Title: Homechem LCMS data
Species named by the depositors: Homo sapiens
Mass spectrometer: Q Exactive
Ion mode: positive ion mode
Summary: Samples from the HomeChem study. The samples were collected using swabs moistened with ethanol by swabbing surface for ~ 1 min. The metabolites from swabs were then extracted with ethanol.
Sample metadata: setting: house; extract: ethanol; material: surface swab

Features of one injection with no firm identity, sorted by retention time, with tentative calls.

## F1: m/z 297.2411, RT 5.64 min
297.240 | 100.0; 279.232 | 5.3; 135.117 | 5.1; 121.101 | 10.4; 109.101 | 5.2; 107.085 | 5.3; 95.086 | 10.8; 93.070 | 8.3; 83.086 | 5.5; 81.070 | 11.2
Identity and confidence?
Fragments with one fitting formula: 135.117 C10H15+, 109.101 C8H13+, 107.085 C8H11+, 95.086 C7H11+, 93.070 C7H9+, 83.086 C6H11+, 81.070 C6H9+.

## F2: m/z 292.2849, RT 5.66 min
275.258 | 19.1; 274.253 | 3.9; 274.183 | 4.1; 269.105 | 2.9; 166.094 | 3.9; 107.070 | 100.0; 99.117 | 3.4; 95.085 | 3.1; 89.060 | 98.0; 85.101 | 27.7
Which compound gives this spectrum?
[M+NH4]+ of C16H34O3; a weak lead is 2-(2-dodecoxyethoxy)ethanol, CCCCCCCCCCCCOCCOCCO or something close to it. (p = 0.53).
Possible structures for C16H34O3 [M+NH4]+ (probability): 2-(2-dodecoxyethoxy)ethanol, CCCCCCCCCCCCOCCOCCO: 53%; 2-[2-(10-methylundecoxy)ethoxy]ethanol, CC(C)CCCCCCCCCOCCOCCO: 4%; 2-[2-(9-methylundecoxy)ethoxy]ethanol, CCC(C)CCCCCCCCOCCOCCO: 3%; something else: 40%
Assigned peaks: 85.101: C6H13+; 107.070: C4H11O3+; 275.258: C16H35O3+ loss of NH3

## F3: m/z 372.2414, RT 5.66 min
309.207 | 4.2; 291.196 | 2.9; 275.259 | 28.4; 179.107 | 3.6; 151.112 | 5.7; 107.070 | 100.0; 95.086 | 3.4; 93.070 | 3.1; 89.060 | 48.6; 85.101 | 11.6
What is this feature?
[M+NH4]+ of C16H34O6S; probably 2-(2-dodecoxyethoxy)ethyl hydrogen sulfate, CCCCCCCCCCCCOCCOCCOS(=O)(=O)O or a near isomer. Class: Organic sulfuric acids and derivatives. (p = 0.73).
Possible structures for C16H34O6S [M+NH4]+ (probability): 2-(2-dodecoxyethoxy)ethyl hydrogen sulfate, CCCCCCCCCCCCOCCOCCOS(=O)(=O)O: 73%; something else: 27%
Assigned peaks: 85.101: C6H13+; 89.060: C4H9O2+; 107.070: C4H11O3+; 151.112: C10H15O+; 275.259: C16H35O3+ loss of H3NO3S

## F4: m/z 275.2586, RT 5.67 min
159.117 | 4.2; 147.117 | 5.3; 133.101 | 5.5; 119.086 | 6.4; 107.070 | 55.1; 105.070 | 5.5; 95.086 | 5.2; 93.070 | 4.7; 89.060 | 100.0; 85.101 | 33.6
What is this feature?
[M+H]+ of C16H34O3; a weak lead is 2-(2-dodecoxyethoxy)ethanol, CCCCCCCCCCCCOCCOCCO or something close to it. Class: Organooxygen compounds. (p = 0.52).
Possible structures for C16H34O3 [M+H]+ (probability): 2-(2-dodecoxyethoxy)ethanol, CCCCCCCCCCCCOCCOCCO: 42%; something else: 58%
Assigned peaks: 85.101: C6H13+; 93.070: C7H9+; 95.086: C7H11+; 107.070: C4H11O3+

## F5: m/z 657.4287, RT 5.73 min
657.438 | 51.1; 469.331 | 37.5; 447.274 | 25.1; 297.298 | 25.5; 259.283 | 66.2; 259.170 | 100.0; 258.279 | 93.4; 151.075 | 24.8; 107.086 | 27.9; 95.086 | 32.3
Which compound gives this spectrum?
Fragments with one fitting formula: 107.086 C8H11+, 95.086 C7H11+.

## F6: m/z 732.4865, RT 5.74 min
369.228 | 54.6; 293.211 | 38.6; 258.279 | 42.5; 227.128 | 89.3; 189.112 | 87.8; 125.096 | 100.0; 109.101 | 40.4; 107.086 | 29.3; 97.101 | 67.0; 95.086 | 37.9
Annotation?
Fragments with one fitting formula: 109.101 C8H13+, 107.086 C8H11+, 97.101 C7H13+, 95.086 C7H11+. Candidate ion formulas, none certain: C45H66NO7+ (score 0.08, explains 100%).

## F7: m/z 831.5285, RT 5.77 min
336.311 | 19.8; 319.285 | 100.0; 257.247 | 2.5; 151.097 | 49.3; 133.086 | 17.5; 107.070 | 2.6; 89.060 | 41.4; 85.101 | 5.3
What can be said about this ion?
Fragments with one fitting formula: 133.086 C6H13O3+, 89.060 C4H9O2+, 85.101 C6H13+.

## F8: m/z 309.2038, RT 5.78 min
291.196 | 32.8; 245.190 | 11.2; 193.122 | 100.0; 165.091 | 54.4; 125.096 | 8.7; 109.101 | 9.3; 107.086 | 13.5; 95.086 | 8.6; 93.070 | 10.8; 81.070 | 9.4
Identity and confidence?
Fragments with one fitting formula: 109.101 C8H13+, 107.086 C8H11+, 95.086 C7H11+, 93.070 C7H9+, 81.070 C6H9+.
